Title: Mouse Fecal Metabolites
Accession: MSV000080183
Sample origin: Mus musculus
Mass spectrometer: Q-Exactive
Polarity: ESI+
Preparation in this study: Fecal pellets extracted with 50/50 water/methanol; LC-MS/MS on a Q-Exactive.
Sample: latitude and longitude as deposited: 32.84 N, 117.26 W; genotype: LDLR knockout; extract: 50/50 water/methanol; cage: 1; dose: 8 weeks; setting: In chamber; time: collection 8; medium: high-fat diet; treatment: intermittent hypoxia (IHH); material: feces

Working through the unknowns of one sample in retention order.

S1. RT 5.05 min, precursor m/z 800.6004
m/z: 121.1012; ab: 3.9
m/z: 135.1168; ab: 5.4; annotation: C10H15+
m/z: 147.1168; ab: 4.9; annotation: C11H15+
m/z: 159.1165; ab: 3.9
m/z: 161.1322; ab: 5.4; annotation: C12H17+
m/z: 195.1381; ab: 4.7; annotation: C12H19O2+
m/z: 213.1634; ab: 4.3; annotation: C16H21+
m/z: 215.1792; ab: 5.2; annotation: C16H23+
m/z: 221.1534; ab: 4.9; annotation: C14H21O2+
m/z: 247.1689; ab: 4.9; annotation: C16H23O2+
m/z: 261.1840; ab: 4.1; annotation: C17H25O2+
m/z: 309.2564; ab: 7.2; annotation: C23H33+
m/z: 319.2415; ab: 5.5; annotation: C24H31+
m/z: 321.2566; ab: 4.7; annotation: C24H33+
m/z: 337.2518; ab: 26.8; annotation: C24H33O+
m/z: 338.2552; ab: 7.7
m/z: 339.2675; ab: 10.8; annotation: C24H35O+
m/z: 355.2628; ab: 85.5; annotation: C24H35O2+
m/z: 356.2661; ab: 23.6
m/z: 357.2783; ab: 100.0; annotation: C24H37O2+
m/z: 358.2815; ab: 7.8
m/z: 373.2734; ab: 63.1; annotation: C24H37O3+
m/z: 374.2767; ab: 17.3
m/z: 375.2878; ab: 7.4; annotation: C24H39O3+
m/z: 391.2839; ab: 11.4; annotation: C24H39O4+
m/z: 408.3107; ab: 40.9; annotation: C24H42NO4+
m/z: 409.3140; ab: 12.6
m/z: 410.3248; ab: 5.1; annotation: C24H44NO4+
Assignment: Best ion formula, uncertain: C48H82NO8+. Another ion of the same compound would help confirm this. Confidence 0.71.

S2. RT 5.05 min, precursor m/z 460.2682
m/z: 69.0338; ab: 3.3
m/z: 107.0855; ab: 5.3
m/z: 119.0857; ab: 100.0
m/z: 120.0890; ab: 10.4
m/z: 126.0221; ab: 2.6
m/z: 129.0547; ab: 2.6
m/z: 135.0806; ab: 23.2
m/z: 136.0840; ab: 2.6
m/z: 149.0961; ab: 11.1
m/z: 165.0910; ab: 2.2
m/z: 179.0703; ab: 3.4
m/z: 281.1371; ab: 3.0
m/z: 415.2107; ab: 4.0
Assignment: Low-mass fragments fit 119.0857 C9H11+, 107.0855 C8H11+. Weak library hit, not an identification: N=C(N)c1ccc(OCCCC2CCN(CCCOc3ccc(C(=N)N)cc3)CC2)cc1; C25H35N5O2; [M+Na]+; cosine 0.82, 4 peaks.

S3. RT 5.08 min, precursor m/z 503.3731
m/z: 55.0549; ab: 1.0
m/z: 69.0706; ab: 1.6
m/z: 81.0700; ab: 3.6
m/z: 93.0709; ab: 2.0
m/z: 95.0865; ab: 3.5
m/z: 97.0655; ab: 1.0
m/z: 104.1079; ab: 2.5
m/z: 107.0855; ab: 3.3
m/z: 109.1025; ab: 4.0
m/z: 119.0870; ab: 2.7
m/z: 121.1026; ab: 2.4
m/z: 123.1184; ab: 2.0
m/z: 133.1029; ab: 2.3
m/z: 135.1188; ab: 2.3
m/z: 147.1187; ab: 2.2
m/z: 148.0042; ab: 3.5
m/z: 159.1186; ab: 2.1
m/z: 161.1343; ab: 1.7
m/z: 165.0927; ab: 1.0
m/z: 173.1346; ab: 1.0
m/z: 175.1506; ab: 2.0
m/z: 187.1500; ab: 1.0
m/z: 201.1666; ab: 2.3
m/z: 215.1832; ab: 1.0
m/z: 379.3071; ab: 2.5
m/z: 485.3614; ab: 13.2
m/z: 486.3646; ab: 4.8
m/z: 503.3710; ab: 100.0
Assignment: Best ion formula, uncertain: C29H52NaO5+.

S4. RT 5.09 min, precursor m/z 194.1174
m/z: 58.0656; ab: 15.5; annotation: C3H8N+
m/z: 67.0549; ab: 2.8; annotation: C5H7+
m/z: 81.0699; ab: 18.6; annotation: C6H9+
m/z: 91.0574; ab: 20.3
m/z: 93.0698; ab: 7.0; annotation: C7H9+
m/z: 95.0490; ab: 28.0; annotation: C6H7O+
m/z: 95.0864; ab: 4.7; annotation: C7H11+
m/z: 105.0737; ab: 3.7
m/z: 107.0527; ab: 1.7
m/z: 107.0855; ab: 6.4; annotation: C8H11+
m/z: 113.9637; ab: 11.5
m/z: 119.9521; ab: 1.6
m/z: 123.0819; ab: 5.3
m/z: 131.9744; ab: 7.7
m/z: 133.1027; ab: 4.4
m/z: 135.0442; ab: 53.1; annotation: C8H7O2+
m/z: 135.0816; ab: 1.7
m/z: 135.1171; ab: 22.7; annotation: C10H15+
m/z: 136.0493; ab: 6.0
m/z: 149.0616; ab: 10.7
m/z: 149.1327; ab: 4.9
m/z: 149.9626; ab: 1.7
m/z: 159.1189; ab: 3.5
m/z: 167.0702; ab: 44.1
m/z: 168.0757; ab: 2.9
m/z: 173.1358; ab: 9.3
m/z: 177.1299; ab: 9.2
m/z: 194.1177; ab: 100.0; annotation: C11H16NO2+ precursor
Assignment: Likely formula C11H15NO2 ([M+H]+, ion C11H16NO2+). A better scan would help confirm this. Confidence 0.71.

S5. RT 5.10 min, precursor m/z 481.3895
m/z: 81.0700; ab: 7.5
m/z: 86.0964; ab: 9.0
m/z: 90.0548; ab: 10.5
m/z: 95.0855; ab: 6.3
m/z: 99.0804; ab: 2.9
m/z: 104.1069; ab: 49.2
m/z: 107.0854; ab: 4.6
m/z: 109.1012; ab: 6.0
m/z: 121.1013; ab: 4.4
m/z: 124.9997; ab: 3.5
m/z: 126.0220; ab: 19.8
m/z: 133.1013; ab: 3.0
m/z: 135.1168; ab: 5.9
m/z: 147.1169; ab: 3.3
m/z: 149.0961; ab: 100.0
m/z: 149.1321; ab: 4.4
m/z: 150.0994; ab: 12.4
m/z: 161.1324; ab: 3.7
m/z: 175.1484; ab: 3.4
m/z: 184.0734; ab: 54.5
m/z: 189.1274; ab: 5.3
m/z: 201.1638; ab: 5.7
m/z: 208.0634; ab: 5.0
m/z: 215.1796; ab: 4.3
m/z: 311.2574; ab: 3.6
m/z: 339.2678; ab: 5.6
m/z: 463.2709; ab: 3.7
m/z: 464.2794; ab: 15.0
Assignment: Low-mass fragments fit 135.1168 C10H15+, 109.1012 C8H13+, 104.1069 C5H14NO+, 95.0855 C7H11+, 90.0548 C3H8NO2+, 86.0964 C5H12N+, 81.0700 C6H9+. Possible markers: 104.1069 (choline).

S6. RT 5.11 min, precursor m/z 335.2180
m/z: 57.0703; ab: 29.9; annotation: C4H9+
m/z: 69.0707; ab: 25.7; annotation: C5H9+
m/z: 71.0857; ab: 36.4; annotation: C5H11+
m/z: 81.0700; ab: 46.7; annotation: C6H9+
m/z: 85.1013; ab: 35.4; annotation: C6H13+
m/z: 89.0596; ab: 63.5
m/z: 93.0708; ab: 27.6; annotation: C7H9+
m/z: 95.0865; ab: 42.1; annotation: C7H11+
m/z: 105.0712; ab: 22.7
m/z: 107.0856; ab: 32.4; annotation: C8H11+
m/z: 109.1025; ab: 36.3
m/z: 119.0869; ab: 21.1
m/z: 121.1028; ab: 31.3
m/z: 126.0237; ab: 42.0
m/z: 133.0876; ab: 22.1
m/z: 133.1029; ab: 20.8
m/z: 135.1185; ab: 19.9
m/z: 145.1031; ab: 24.3
m/z: 147.1188; ab: 22.6
m/z: 159.1170; ab: 31.5; annotation: C12H15+
m/z: 173.1346; ab: 27.3
m/z: 201.1637; ab: 49.8; annotation: C15H21+
m/z: 253.1990; ab: 22.1
m/z: 271.2050; ab: 38.2; annotation: C17H28NaO+
m/z: 289.2203; ab: 22.7
m/z: 301.2203; ab: 22.6
m/z: 317.2168; ab: 28.2
m/z: 335.2185; ab: 100.0; annotation: C18H32NaO4+ precursor
Assignment: Likely formula C18H32O4 ([M+Na]+, ion C18H32NaO4+). A better scan would help confirm this. Confidence 0.73.

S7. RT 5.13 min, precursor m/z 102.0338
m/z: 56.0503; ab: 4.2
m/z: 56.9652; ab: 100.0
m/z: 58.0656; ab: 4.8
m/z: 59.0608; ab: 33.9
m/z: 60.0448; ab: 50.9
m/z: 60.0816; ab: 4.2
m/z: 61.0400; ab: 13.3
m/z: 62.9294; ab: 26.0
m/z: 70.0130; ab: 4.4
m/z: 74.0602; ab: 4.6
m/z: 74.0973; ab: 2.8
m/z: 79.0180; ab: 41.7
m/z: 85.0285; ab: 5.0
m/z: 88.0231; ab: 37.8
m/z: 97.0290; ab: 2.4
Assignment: No confident match or formula.

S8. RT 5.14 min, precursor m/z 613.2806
m/z: 95.0856; ab: 3.4
m/z: 107.0856; ab: 3.7
m/z: 125.0597; ab: 7.4; annotation: C7H9O2+
m/z: 126.0220; ab: 32.0; annotation: C2H8NO3S+
m/z: 159.1167; ab: 6.1; annotation: C12H15+
m/z: 185.1327; ab: 4.0
m/z: 199.1483; ab: 6.7; annotation: C15H19+
m/z: 208.0638; ab: 13.3; annotation: C7H14NO4S+
m/z: 209.1324; ab: 11.5
m/z: 211.1486; ab: 4.0; annotation: C16H19+
m/z: 213.1639; ab: 6.9; annotation: C16H21+
m/z: 227.1430; ab: 13.7; annotation: C16H19O+
m/z: 227.1828; ab: 5.8; annotation: C14H27S+
m/z: 228.1474; ab: 3.1
m/z: 229.1608; ab: 3.1
m/z: 319.2411; ab: 19.3
m/z: 320.2444; ab: 5.2
m/z: 337.2518; ab: 45.6
m/z: 338.2552; ab: 12.3
m/z: 462.2670; ab: 100.0; annotation: C22H40NO9+
m/z: 463.2703; ab: 33.3
m/z: 464.2670; ab: 6.0
m/z: 479.2648; ab: 3.6
m/z: 480.2774; ab: 32.8; annotation: C22H42NO10+
m/z: 481.2805; ab: 11.2
m/z: 498.2885; ab: 17.8; annotation: C23H48NO6S2+
m/z: 499.2906; ab: 5.6
m/z: 516.2983; ab: 7.2; annotation: C26H46NO7S+
Assignment: Tentatively 3-Sulfocholyltaurine, CC(CCC(=O)NCCS(=O)(=O)O)C1CCC2C3C(O)CC4CC(OS(=O)(=O)O)CCC4(C)C3CC(O)C12C or a related isomer (C26H45NO10S2, [M+NH4]+). Likely class: Steroids and steroid derivatives. Confidence 0.52.
Candidates for C26H45NO10S2 [M+NH4]+, with the chance of each: 3-Sulfocholyltaurine, CC(CCC(=O)NCCS(=O)(=O)O)C1CCC2C3C(O)CC4CC(OS(=O)(=O)O)CCC4(C)C3CC(O)C12C: 28% | CC(CCC(=O)NCCS(=O)(=O)O)C1CCC2C3C(OS(=O)(=O)O)CC4CC(O)CCC4(C)C3CC(O)C12C: 14% | CC(CCC(=O)NCCS(=O)(=O)O)C1CCC2C3C(O)CC4CC(O)CCC4(C)C3CC(OS(=O)(=O)O)C12C (in silico): 3% | other: 55%
